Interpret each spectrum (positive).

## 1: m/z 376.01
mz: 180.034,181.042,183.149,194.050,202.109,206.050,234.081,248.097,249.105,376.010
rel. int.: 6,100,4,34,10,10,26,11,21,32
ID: Unknown. Observed at 4.7 min.

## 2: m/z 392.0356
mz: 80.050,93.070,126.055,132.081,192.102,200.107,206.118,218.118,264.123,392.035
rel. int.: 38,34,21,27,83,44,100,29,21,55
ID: Small ions: 132.081 C9H10N+, 126.055 C6H8NO2+, 93.070 C7H9+, 80.050 C5H6N+. Observed at 4.7 min.

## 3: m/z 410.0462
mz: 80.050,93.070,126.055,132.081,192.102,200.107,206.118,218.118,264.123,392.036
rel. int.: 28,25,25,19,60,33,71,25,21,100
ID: Small ions: 132.081 C9H10N+, 126.055 C6H8NO2+, 93.070 C7H9+, 80.050 C5H6N+. Observed at 4.7 min.

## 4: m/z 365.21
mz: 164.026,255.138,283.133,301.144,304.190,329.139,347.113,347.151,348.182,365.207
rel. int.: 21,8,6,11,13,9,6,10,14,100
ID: Likely calcium adduct ion: CaC13H33N4O5+. Observed at 4.8 min.

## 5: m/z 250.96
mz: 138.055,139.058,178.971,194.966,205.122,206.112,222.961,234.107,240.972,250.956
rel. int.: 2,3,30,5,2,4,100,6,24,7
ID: Likely inorganic or metal-containing ion. Observed at 4.8 min.

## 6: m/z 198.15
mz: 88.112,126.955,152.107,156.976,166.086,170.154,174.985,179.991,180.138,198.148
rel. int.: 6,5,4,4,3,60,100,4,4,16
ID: Small ions: 170.154 C10H20NO+, 88.112 C5H14N+. Observed at 4.8 min.

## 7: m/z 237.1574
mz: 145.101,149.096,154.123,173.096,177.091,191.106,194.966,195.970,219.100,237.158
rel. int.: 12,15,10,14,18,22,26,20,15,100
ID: Small ions: 154.123 C9H16NO+. Observed at 4.8 min.

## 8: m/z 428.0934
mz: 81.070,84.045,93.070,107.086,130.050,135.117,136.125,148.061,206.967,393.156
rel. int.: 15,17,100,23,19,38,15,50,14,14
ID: Small ions: 135.117 C10H15+, 130.050 C5H8NO3+, 107.086 C8H11+, 93.070 C7H9+, 84.045 C4H6NO+, 81.070 C6H9+. Commonly read as 84.045 (glutamate or glutamine fragment), though other structures fit. Observed at 4.8 min.

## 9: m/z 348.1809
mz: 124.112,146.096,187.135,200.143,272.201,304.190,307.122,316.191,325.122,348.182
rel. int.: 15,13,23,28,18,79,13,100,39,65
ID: Small ions: 146.096 C10H12N+, 124.112 C8H14N+. Observed at 4.8 min.

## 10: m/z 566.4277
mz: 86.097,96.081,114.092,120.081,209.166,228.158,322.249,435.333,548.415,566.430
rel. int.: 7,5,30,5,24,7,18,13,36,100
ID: Small ions: 120.081 C8H10N+, 114.092 C6H12NO+, 96.081 C6H10N+, 86.097 C5H12N+. Commonly read as 86.097 (leucine or isoleucine immonium), though other structures fit. Observed at 4.8 min.

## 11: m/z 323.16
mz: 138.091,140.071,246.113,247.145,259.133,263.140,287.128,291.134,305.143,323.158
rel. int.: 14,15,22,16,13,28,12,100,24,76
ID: Small ions: 140.071 C7H10NO2+, 138.091 C8H12NO+. Observed at 4.8 min.

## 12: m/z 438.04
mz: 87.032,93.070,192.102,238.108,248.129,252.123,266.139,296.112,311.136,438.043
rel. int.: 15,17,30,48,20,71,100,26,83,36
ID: Small ions: 93.070 C7H9+. Observed at 4.8 min.

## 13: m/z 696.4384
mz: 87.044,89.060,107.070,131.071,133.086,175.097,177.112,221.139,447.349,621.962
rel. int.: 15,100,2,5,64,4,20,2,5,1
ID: Small ions: 133.086 C6H13O3+, 89.060 C4H9O2+, 87.044 C4H7O2+. Commonly read as 133.086 (polyethylene glycol unit), 89.060 (polyethylene glycol unit), though other structures fit. Observed at 4.9 min.

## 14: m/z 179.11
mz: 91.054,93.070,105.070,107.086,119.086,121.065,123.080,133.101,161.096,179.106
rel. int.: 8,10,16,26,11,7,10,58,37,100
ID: No confident match or formula. Observed at 4.9 min.

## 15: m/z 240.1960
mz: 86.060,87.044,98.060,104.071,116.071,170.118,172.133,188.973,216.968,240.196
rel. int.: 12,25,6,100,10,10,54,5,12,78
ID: Small ions: 172.133 C9H18NO2+, 170.118 C9H16NO2+, 116.071 C5H10NO2+, 104.071 C4H10NO2+, 98.060 C5H8NO+, 87.044 C4H7O2+, 86.060 C4H8NO+. Observed at 4.9 min.

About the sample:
Study organism: Pseudonitzschia
MS platform: Q-Exactive
Material: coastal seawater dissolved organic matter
Extract: unfiltered
Setting: coastal seawater site
Title: Pseudonitzschia Metabolomes
